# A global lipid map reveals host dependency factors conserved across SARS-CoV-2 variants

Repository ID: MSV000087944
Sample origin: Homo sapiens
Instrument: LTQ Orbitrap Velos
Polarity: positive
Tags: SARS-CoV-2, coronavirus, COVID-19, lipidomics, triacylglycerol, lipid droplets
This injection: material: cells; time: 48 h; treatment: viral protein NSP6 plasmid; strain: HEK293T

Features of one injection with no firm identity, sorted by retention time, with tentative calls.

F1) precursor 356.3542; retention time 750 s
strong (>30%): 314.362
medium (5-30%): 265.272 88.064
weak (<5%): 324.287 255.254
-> Ion formula C22H46NO2+; adduct and structure open. Some main peaks are unassigned, so the spectrum may be mixed.

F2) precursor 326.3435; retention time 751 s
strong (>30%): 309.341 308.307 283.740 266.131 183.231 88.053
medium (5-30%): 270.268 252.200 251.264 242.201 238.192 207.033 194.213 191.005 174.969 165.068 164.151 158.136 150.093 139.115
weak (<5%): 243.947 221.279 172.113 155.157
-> Ion formula probably C21H44NO+. A better scan would help confirm this. Some main peaks are unassigned, so the spectrum may be mixed.

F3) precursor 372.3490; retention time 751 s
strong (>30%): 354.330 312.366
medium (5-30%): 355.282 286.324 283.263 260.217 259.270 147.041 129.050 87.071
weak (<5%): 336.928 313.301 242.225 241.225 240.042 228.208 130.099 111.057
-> Ion formula probably C22H46NO3+. Some main peaks are unassigned, so the spectrum may be mixed.

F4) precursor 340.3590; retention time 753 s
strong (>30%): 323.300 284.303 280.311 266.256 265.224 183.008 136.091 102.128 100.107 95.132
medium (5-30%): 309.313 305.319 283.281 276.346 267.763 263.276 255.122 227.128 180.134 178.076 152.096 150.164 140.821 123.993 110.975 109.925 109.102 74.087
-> Ion formula probably C22H46NO+. Some main peaks are unassigned, so the spectrum may be mixed.

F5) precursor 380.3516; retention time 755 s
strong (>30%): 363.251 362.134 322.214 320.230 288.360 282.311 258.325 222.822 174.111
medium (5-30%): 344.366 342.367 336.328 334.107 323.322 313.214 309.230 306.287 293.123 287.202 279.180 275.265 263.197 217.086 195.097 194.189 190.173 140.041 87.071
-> Ion formula probably C22H47NNaO2+. Another ion of the same compound would help confirm this. Some main peaks are unassigned, so the spectrum may be mixed.

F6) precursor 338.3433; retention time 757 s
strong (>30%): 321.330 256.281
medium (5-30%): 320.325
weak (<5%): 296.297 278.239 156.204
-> Ion formula probably C22H44NO+. A better scan would help confirm this. Some main peaks are unassigned, so the spectrum may be mixed.

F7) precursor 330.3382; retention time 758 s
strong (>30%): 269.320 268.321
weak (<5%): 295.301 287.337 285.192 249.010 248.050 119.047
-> Ion formula probably C20H44NO2+. A better scan would help confirm this.

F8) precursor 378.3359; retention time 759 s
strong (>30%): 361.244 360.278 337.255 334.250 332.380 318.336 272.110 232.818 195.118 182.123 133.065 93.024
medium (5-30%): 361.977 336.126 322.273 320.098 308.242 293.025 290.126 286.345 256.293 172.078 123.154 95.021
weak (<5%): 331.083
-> Ion formula probably C22H45NNaO2+. Another ion of the same compound would help confirm this. Some main peaks are unassigned, so the spectrum may be mixed.

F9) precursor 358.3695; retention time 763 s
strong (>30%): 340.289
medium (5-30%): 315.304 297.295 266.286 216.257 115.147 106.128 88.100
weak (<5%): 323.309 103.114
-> Ion formula probably C22H48NO2+. Some main peaks are unassigned, so the spectrum may be mixed.

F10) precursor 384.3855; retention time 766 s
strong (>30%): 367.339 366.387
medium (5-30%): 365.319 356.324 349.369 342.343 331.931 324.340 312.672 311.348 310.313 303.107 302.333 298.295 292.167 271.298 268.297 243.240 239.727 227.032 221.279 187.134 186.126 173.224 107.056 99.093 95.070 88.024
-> Ion formula probably C24H50NO2+. Some main peaks are unassigned, so the spectrum may be mixed.

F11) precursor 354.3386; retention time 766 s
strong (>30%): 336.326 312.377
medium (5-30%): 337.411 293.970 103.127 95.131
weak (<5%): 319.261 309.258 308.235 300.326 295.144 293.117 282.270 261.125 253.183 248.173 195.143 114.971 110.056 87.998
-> Ion formula probably C22H44NO2+.

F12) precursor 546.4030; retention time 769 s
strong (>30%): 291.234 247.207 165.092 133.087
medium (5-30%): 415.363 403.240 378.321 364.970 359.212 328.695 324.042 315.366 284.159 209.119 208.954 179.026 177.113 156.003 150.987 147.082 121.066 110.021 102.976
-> [M+NH4]+ of C29H52O8; a weak lead is CCCCCCCCCc1ccc(OCCOCCOCCOCCOCCOCCOCCO)cc1 or something close to it.
Ranked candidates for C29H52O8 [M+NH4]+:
21% CCCCCCCCCc1ccc(OCCOCCOCCOCCOCCOCCOCCO)cc1
17% CCCCCCC(C)(C)c1ccc(OCCOCCOCCOCCOCCOCCOCCO)cc1
62% not listed
Peak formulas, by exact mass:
291.234 C19H31O2+
247.207 C17H27O+
209.119 C12H17O3+
165.092 C10H13O2+
147.082 C10H11O+
121.066 C8H9O+

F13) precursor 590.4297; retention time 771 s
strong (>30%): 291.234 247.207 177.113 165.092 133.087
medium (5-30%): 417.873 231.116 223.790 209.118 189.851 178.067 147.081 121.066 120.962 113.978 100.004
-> [M+NH4]+ of C31H56O9; a weak lead is CCCCCCCCCc1ccc(OCCOCCOCCOCCOCCOCCOCCOCCO)cc1 or something close to it.
Ranked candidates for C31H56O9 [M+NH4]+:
34% CCCCCCCCCc1ccc(OCCOCCOCCOCCOCCOCCOCCOCCO)cc1
4% CCC(C)CCC(CC)c1ccc(OCCOCCOCCOCCOCCOCCOCCOCCO)cc1
4% CCCCCCC(C)(C)c1ccc(OCCOCCOCCOCCOCCOCCOCCOCCO)cc1
3% CCCCC(CCCC)c1ccc(OCCOCCOCCOCCOCCOCCOCCOCCO)cc1
55% not listed
Peak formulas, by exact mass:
291.234 C19H31O2+
247.207 C17H27O+
209.118 C12H17O3+
178.067 C13H8N+
165.092 C10H13O2+
147.081 C10H11O+
121.066 C8H9O+

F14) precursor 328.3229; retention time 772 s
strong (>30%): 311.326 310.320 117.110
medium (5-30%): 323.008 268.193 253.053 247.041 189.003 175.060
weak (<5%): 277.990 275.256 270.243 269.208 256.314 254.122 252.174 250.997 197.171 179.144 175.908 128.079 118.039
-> Ion formula probably C20H42NO2+. Some main peaks are unassigned, so the spectrum may be mixed.

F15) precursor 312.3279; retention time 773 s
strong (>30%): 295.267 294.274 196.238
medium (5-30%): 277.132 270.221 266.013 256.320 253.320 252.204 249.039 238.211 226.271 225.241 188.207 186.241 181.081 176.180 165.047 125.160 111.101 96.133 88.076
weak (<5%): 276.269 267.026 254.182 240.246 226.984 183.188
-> Ion formula probably C20H42NO+. A better scan would help confirm this. Some main peaks are unassigned, so the spectrum may be mixed.

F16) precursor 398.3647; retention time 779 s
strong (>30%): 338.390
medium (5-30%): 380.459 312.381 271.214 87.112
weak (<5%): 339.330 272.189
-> Ion formula probably C24H48NO3+. A better scan would help confirm this. Some main peaks are unassigned, so the spectrum may be mixed.

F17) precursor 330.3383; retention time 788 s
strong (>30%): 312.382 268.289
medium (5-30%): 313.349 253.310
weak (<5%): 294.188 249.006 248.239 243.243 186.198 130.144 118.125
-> Ion formula C20H44NO2+; adduct and structure open. A better scan would help confirm this. Some main peaks are unassigned, so the spectrum may be mixed.

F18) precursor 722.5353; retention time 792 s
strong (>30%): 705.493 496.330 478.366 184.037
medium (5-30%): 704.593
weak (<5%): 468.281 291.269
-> Ion formula probably C38H77NO9P+. A better scan would help confirm this.

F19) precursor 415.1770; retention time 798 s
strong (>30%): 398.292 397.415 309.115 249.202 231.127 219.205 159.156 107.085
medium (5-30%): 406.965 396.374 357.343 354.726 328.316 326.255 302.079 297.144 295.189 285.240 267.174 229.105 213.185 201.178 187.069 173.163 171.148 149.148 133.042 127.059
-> Ion formula probably C23H27O7+. Some main peaks are unassigned, so the spectrum may be mixed.
